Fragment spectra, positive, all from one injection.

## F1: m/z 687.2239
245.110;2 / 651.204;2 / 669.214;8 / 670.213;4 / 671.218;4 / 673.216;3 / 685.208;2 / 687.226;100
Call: Mass differences fit H2O to 669.214, 2 H2O to 651.204. Elutes at 5.1 min.

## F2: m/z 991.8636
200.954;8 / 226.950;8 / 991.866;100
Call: Reads as siloxane background ion. This scan alone may not settle the call. Elutes at 14.0 min.

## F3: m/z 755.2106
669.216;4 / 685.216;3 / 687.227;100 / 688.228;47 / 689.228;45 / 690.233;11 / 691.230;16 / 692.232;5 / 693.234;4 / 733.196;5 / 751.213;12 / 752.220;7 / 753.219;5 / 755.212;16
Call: Candidate ion formulas, none certain: C41H39O12S+ (79% of fragment height). Elutes at 5.4 min.

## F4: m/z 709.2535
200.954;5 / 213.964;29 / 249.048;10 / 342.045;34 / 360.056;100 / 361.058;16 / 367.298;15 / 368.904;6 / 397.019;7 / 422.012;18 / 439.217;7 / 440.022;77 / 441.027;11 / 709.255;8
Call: Candidate ion formulas, none certain: C34H42N2NaO13+ (94% of fragment height). Elutes at 13.3 min.

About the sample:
Species: Streptomyces
Mass spectrometer: Bruker maXis ESI Quadrupole TOF
Medium: YPM agar
Extract: methanol, solid phase extraction
Material: agar culture extract
Tags: Streptomyces, Insect-associated
